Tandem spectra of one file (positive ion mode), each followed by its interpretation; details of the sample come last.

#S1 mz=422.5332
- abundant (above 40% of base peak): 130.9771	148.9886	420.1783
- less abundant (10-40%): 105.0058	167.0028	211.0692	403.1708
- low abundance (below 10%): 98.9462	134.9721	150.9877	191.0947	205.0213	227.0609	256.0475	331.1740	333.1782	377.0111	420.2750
Reads as inorganic or metal-containing ion. It comes off at 4.9 min.

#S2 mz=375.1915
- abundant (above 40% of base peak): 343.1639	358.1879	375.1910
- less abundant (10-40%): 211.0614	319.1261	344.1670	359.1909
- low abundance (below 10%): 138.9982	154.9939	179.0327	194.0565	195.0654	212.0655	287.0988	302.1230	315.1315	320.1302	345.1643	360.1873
Best ion formula, uncertain: C20H27N2O5+. Another ion of the same compound would help confirm this. It comes off at 4.7 min.

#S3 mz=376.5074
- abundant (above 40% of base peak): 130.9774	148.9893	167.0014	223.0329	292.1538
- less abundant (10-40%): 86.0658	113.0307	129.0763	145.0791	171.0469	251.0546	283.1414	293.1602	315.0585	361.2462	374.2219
Reads as inorganic or metal-containing ion. A better scan would help confirm this. It comes off at 4.4 min.

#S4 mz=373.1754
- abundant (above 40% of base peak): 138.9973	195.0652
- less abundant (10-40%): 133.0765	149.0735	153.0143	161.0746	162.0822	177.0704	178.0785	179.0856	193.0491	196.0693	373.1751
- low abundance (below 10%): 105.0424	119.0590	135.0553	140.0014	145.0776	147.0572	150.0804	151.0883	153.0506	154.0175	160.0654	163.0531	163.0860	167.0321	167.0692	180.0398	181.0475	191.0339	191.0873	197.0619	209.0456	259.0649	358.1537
Best ion formula, uncertain: C20H25N2O5+. Another ion of the same compound would help confirm this. It comes off at 5.7 min.
Annotated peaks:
133.0765 C8H9N2+
135.0553 C7H7N2O+
177.0704 C14H9+ (loss of C6H16N2O5)
178.0785 C14H10+•
179.0856 C14H11+ (loss of C6H14N2O5)
191.0339 C10H7O4+ (loss of C10H18N2O)
193.0491 C10H9O4+ (loss of C10H16N2O)
195.0652 C10H11O4+ (loss of C10H14N2O)
373.1751 C20H25N2O5+ (precursor)

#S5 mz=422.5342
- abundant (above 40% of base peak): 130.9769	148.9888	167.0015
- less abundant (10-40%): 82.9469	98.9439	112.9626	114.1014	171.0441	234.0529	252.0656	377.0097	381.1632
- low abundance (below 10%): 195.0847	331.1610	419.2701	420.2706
Reads as inorganic or metal-containing ion. It comes off at 4.8 min.

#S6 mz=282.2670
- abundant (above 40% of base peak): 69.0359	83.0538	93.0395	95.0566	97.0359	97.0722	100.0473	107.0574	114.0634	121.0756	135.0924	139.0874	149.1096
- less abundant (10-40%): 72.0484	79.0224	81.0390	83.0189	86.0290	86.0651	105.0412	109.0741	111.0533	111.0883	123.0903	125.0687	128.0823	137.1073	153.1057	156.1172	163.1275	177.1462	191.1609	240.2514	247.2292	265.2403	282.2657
Mass differences fit NH3 to 265.2403, H2O + NH3 to 247.2292. Small ions: 137.1073 C8H13N2+. No formula scored well. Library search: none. It comes off at 6.0 min.

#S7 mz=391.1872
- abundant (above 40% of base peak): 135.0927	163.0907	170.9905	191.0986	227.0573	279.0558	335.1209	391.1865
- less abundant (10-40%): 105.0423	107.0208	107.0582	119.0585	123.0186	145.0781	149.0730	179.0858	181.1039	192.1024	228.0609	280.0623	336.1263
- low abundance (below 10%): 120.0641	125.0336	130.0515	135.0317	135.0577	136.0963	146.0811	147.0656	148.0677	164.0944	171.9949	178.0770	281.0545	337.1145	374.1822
Small ions: 147.0656 C6H11O4+, 123.0186 C5H3N2O2+. No formula scored well. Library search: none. It comes off at 4.9 min.

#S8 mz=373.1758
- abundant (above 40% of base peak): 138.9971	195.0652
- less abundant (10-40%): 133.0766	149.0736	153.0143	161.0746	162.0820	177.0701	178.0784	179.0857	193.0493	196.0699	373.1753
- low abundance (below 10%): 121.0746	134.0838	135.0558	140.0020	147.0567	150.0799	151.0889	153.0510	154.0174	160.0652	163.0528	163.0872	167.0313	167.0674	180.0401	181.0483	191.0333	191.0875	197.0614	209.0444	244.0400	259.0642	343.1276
Best ion formula, uncertain: C20H25N2O5+. Another ion of the same compound would help confirm this. It comes off at 5.6 min.

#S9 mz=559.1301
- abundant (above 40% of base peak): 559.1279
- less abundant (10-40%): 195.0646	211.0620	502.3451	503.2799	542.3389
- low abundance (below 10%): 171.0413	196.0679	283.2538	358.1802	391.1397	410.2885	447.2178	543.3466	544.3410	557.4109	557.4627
Best ion formula, uncertain: C26H25ClN6NaO3S+. A better scan would help confirm this. It comes off at 6.2 min.

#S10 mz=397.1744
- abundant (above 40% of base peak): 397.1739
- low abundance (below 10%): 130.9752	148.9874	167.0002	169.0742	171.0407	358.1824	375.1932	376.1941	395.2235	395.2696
Best ion formula, uncertain: C20H26N2NaO5+. A better scan would help confirm this. It comes off at 4.7 min.

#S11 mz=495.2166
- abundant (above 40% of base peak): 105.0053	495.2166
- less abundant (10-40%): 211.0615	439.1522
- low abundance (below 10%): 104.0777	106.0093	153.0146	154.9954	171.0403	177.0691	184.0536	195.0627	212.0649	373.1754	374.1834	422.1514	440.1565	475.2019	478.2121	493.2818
Mass differences fit C4H8 to 439.1522. Small ions: 171.0403 C6H7N2O4+. No formula scored well. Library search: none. It comes off at 5.0 min.

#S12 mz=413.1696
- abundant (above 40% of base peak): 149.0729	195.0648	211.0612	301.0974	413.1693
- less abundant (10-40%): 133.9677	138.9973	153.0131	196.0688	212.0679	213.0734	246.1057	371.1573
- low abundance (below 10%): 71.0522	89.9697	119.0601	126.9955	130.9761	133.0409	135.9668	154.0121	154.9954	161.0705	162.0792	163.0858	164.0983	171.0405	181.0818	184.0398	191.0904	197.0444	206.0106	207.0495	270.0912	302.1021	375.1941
Mass differences fit C2H2O to 371.1573. Small ions: 171.0405 C6H7N2O4+, 161.0705 C9H9N2O+, 119.0601 C7H7N2+. No formula scored well. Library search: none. It comes off at 4.9 min.

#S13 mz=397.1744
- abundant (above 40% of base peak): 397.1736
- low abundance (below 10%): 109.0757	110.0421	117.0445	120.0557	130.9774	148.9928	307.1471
Best ion formula, uncertain: C20H26N2NaO5+. A better scan would help confirm this. It comes off at 4.7 min.

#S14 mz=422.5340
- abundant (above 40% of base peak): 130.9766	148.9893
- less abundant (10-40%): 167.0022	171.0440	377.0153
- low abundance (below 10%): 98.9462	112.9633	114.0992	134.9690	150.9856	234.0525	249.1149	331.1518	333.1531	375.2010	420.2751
Reads as inorganic or metal-containing ion. It comes off at 4.8 min.

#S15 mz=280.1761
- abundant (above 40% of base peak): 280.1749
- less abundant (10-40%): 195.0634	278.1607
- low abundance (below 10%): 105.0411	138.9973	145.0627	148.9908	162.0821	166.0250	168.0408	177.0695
No formula scored well. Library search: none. It comes off at 4.4 min.

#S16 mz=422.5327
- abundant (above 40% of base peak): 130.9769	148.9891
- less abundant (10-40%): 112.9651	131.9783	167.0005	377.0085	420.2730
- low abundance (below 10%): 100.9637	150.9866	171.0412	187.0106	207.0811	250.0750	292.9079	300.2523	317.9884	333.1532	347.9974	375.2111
Reads as inorganic or metal-containing ion. It comes off at 4.9 min.

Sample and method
Species: Micrococcus sp.
Mass spectrometer: impact HD
Material: culture extract of skin isolate
Extract: SPE HLB, 100% MeOH elution
Medium: TSB
Setting: human skin isolate
Study: Human Skin Microbiome Isolates
Tags: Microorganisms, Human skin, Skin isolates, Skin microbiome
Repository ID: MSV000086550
